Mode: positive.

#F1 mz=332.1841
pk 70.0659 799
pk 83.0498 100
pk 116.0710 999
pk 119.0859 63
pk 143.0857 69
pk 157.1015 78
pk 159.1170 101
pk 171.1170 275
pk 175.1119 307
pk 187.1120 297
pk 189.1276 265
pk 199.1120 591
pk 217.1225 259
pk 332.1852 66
By mass alone: 171.1170 C13H15+, 159.1170 C12H15+, 157.1015 C12H13+, 143.0857 C11H11+, 119.0859 C9H11+, 116.0710 C5H10NO2+, 83.0498 C5H7O+, 70.0659 C4H8N+. Often a marker: 70.0659 (proline immonium); isomers are possible. Formula: undetermined. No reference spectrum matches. Elutes at 5.4 min.

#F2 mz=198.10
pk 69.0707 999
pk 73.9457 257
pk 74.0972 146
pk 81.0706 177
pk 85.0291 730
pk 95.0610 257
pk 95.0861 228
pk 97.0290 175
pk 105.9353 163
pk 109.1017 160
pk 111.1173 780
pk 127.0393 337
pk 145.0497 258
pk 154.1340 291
By mass alone: 127.0393 C6H7O3+, 95.0861 C7H11+, 95.0610 C5H7N2+, 81.0706 C6H9+, 74.0972 C4H12N+, 69.0707 C5H9+. Formula: undetermined. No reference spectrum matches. Elutes at 5.6 min.

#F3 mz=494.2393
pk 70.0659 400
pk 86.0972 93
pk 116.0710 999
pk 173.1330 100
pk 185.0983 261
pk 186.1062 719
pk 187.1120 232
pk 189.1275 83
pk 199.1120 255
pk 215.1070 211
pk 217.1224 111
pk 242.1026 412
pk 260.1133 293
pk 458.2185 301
By mass alone: 116.0710 C5H10NO2+, 86.0972 C5H12N+, 70.0659 C4H8N+. Often a marker: 70.0659 (proline immonium); isomers are possible. Formula: undetermined. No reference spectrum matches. Elutes at 5.5 min.

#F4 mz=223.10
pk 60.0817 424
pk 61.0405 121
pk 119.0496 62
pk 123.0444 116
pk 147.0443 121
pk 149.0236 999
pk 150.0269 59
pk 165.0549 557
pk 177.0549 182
Formula: undetermined. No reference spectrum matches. Elutes at 5.6 min.

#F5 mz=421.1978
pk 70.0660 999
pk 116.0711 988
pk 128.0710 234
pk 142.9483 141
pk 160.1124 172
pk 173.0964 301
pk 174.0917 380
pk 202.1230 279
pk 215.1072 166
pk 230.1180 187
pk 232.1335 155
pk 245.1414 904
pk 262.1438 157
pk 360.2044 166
By mass alone: 160.1124 C11H14N+, 128.0710 C6H10NO2+, 116.0711 C5H10NO2+, 70.0660 C4H8N+. Often a marker: 70.0660 (proline immonium); isomers are possible. Formula: undetermined. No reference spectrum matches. Elutes at 5.4 min.

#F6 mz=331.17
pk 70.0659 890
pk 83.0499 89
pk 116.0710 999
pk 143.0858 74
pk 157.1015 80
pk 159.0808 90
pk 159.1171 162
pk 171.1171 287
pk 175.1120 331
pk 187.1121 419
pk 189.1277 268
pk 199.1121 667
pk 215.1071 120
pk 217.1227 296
By mass alone: 171.1171 C13H15+, 159.1171 C12H15+, 157.1015 C12H13+, 143.0858 C11H11+, 116.0710 C5H10NO2+, 83.0499 C5H7O+, 70.0659 C4H8N+. Often a marker: 70.0659 (proline immonium); isomers are possible. Formula: undetermined. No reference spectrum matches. Elutes at 5.6 min.

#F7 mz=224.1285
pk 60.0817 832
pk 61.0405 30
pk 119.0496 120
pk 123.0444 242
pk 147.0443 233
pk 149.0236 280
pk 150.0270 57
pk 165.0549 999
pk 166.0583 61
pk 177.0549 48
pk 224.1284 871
By mass alone: 123.0444 C7H7O2+, 60.0817 C3H10N+. Formula: undetermined. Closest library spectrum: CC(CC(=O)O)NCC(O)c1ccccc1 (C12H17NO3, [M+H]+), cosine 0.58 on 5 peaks; too weak to name it. Elutes at 5.5 min.

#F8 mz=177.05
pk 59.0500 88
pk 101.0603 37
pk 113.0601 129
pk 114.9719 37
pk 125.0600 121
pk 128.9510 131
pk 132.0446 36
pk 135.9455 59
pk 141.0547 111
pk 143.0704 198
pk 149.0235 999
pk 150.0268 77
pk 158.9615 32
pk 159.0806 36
Formula: undetermined. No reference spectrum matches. Elutes at 5.4 min.

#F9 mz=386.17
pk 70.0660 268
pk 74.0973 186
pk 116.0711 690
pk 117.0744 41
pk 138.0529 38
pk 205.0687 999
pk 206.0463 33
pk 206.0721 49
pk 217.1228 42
By mass alone: 116.0711 C5H10NO2+, 74.0973 C4H12N+, 70.0660 C4H8N+. Often a marker: 70.0660 (proline immonium); isomers are possible. Formula: undetermined. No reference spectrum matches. Elutes at 5.7 min.

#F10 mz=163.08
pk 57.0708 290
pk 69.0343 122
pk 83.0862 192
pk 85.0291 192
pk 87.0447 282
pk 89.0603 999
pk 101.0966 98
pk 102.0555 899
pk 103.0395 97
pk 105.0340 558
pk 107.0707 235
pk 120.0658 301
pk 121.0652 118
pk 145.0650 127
By mass alone: 101.0966 C6H13O+, 89.0603 C4H9O2+, 87.0447 C4H7O2+, 83.0862 C6H11+, 57.0708 C4H9+. Often a marker: 89.0603 (polyethylene glycol unit); isomers are possible. Formula: undetermined. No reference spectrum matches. Elutes at 5.5 min.

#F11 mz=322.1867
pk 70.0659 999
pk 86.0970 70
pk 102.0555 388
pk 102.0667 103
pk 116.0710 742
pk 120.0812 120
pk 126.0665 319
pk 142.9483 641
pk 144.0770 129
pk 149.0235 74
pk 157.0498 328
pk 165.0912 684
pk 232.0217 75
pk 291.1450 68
By mass alone: 144.0770 C5H10N3O2+, 126.0665 C5H8N3O+, 120.0812 C8H10N+, 116.0710 C5H10NO2+, 102.0667 C3H8N3O+, 102.0555 C4H8NO2+, 86.0970 C5H12N+, 70.0659 C4H8N+. Often a marker: 70.0659 (proline immonium); isomers are possible. Formula: undetermined. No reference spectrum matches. Elutes at 5.5 min.

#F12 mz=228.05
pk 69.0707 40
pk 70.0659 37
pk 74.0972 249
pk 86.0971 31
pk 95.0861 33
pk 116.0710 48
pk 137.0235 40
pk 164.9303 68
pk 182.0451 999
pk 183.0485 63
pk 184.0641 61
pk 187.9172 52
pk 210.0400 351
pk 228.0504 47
Formula: undetermined. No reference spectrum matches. Elutes at 5.5 min.

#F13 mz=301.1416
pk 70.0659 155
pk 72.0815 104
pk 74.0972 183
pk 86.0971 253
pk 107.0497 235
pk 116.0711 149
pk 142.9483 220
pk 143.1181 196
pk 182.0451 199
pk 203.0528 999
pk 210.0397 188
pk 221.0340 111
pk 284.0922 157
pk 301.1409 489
By mass alone: 116.0711 C5H10NO2+, 107.0497 C7H7O+, 86.0971 C5H12N+, 74.0972 C4H12N+, 72.0815 C4H10N+, 70.0659 C4H8N+. Often a marker: 86.0971 (leucine or isoleucine immonium), 70.0659 (proline immonium); isomers are possible. Formula: undetermined. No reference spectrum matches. Elutes at 5.7 min.

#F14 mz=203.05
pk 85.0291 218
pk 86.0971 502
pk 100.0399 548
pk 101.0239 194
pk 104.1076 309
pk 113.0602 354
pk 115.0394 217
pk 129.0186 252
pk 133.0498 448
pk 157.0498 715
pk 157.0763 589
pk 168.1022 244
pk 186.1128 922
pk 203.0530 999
By mass alone: 157.0763 C10H9N2+, 115.0394 C5H7O3+, 113.0602 C6H9O2+, 101.0239 C4H5O3+, 100.0399 C4H6NO2+, 85.0291 C4H5O2+. Formula: undetermined. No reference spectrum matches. Elutes at 5.4 min.

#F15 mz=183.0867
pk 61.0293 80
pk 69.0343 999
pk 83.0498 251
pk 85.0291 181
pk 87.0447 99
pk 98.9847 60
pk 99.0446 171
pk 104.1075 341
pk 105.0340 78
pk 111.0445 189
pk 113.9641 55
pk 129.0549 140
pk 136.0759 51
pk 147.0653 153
By mass alone: 104.1075 C5H14NO+, 61.0293 C2H5O2+. Often a marker: 104.1075 (choline); isomers are possible. Formula: undetermined. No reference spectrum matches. Elutes at 5.4 min.

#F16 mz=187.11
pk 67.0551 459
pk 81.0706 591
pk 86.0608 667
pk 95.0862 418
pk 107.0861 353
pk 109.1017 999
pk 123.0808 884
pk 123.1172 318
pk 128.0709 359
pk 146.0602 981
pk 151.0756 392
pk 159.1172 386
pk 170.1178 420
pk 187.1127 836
By mass alone: 123.1172 C9H15+, 123.0808 C8H11O+, 109.1017 C8H13+, 107.0861 C8H11+, 95.0862 C7H11+, 86.0608 C4H8NO+, 81.0706 C6H9+, 67.0551 C5H7+. Formula: undetermined. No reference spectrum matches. Elutes at 5.5 min.

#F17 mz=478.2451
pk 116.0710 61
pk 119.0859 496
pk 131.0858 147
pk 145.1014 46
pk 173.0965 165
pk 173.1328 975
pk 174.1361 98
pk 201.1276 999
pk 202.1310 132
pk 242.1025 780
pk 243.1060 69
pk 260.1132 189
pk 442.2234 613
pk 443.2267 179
By mass alone: 131.0858 C10H11+, 119.0859 C9H11+, 116.0710 C5H10NO2+. Formula: undetermined. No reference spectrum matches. Elutes at 5.5 min.

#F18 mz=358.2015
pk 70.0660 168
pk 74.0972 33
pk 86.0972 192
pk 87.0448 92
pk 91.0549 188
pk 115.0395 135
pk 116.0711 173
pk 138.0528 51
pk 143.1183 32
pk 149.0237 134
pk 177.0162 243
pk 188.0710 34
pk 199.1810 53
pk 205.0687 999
By mass alone: 116.0711 C5H10NO2+, 115.0395 C5H7O3+, 91.0549 C7H7+, 87.0448 C4H7O2+, 86.0972 C5H12N+, 70.0660 C4H8N+. Often a marker: 91.0549 (benzyl or tropylium), 86.0972 (leucine or isoleucine immonium), 70.0660 (proline immonium); isomers are possible. Formula: undetermined. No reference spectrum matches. Elutes at 5.5 min.

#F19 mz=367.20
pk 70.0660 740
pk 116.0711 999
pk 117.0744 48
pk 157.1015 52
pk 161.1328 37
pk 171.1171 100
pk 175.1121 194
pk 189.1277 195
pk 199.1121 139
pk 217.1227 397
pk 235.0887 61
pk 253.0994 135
By mass alone: 171.1171 C13H15+, 157.1015 C12H13+, 116.0711 C5H10NO2+, 70.0660 C4H8N+. Often a marker: 70.0660 (proline immonium); isomers are possible. Formula: undetermined. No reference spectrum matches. Elutes at 5.5 min.

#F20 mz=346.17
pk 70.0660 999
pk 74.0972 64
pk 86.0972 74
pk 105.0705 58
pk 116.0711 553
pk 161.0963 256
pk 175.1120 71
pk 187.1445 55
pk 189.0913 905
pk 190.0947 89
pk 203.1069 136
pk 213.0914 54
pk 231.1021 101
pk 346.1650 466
By mass alone: 116.0711 C5H10NO2+, 105.0705 C8H9+, 86.0972 C5H12N+, 74.0972 C4H12N+, 70.0660 C4H8N+. Often a marker: 70.0660 (proline immonium); isomers are possible. Formula: undetermined. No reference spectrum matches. Elutes at 5.6 min.

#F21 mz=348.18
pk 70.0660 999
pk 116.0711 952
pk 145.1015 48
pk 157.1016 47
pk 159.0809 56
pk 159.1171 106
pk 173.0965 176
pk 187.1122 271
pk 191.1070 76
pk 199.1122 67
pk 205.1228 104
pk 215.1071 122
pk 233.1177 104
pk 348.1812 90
By mass alone: 159.1171 C12H15+, 116.0711 C5H10NO2+, 70.0660 C4H8N+. Often a marker: 70.0660 (proline immonium); isomers are possible. Formula: undetermined. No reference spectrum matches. Elutes at 5.5 min.

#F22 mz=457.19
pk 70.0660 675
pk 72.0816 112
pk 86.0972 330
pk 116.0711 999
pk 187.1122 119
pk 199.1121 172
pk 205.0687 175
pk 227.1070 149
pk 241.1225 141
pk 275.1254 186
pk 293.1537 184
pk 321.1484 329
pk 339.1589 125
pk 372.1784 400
By mass alone: 116.0711 C5H10NO2+, 86.0972 C5H12N+, 72.0816 C4H10N+, 70.0660 C4H8N+. Often a marker: 70.0660 (proline immonium); isomers are possible. Formula: undetermined. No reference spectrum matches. Elutes at 5.5 min.

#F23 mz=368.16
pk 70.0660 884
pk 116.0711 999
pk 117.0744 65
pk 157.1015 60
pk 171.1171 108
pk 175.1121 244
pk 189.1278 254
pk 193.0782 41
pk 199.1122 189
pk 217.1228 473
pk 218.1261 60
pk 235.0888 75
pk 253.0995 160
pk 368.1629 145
By mass alone: 171.1171 C13H15+, 157.1015 C12H13+, 116.0711 C5H10NO2+, 70.0660 C4H8N+. Often a marker: 70.0660 (proline immonium); isomers are possible. Formula: undetermined. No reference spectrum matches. Elutes at 5.5 min.

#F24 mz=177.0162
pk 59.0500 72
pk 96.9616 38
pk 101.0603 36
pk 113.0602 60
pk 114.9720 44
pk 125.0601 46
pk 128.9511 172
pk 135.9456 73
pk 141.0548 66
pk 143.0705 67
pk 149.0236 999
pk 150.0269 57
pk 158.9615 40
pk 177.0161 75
Formula: undetermined. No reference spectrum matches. Elutes at 5.6 min.

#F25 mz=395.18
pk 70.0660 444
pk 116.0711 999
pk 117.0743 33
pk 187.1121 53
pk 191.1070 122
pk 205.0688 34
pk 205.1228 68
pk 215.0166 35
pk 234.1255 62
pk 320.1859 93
By mass alone: 116.0711 C5H10NO2+, 70.0660 C4H8N+. Often a marker: 70.0660 (proline immonium); isomers are possible. Formula: undetermined. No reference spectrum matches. Elutes at 5.6 min.

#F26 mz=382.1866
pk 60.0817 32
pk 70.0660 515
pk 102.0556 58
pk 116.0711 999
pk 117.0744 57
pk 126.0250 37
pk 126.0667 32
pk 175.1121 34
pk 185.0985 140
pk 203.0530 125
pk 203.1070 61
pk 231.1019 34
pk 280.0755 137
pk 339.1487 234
By mass alone: 116.0711 C5H10NO2+, 102.0556 C4H8NO2+, 70.0660 C4H8N+. Often a marker: 70.0660 (proline immonium); isomers are possible. Formula: undetermined. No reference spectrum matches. Elutes at 5.6 min.

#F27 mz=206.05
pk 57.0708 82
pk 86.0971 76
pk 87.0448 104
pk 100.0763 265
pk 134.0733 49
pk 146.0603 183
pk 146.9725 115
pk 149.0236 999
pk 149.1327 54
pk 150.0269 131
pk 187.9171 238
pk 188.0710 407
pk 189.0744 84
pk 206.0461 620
By mass alone: 100.0763 C5H10NO+, 87.0448 C4H7O2+, 86.0971 C5H12N+, 57.0708 C4H9+. Formula: undetermined. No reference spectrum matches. Elutes at 5.6 min.

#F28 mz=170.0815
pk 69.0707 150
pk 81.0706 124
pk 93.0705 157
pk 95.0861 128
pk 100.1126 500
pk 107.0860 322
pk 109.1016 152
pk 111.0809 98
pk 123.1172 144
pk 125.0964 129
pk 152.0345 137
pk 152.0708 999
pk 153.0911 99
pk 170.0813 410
By mass alone: 111.0809 C7H11O+, 107.0860 C8H11+, 95.0861 C7H11+, 93.0705 C7H9+, 81.0706 C6H9+, 69.0707 C5H9+. Formula: undetermined. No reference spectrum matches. Elutes at 5.7 min.

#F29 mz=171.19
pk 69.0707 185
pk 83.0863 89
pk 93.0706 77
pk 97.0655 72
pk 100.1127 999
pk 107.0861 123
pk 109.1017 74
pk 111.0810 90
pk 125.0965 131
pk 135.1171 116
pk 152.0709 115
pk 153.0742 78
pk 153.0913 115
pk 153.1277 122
Formula: undetermined. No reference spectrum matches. Elutes at 5.7 min.

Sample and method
Sample origin: Aspergillus aculeatus
Acquired on: Q Exactive
Title: FAC-MS A terreus
Accession: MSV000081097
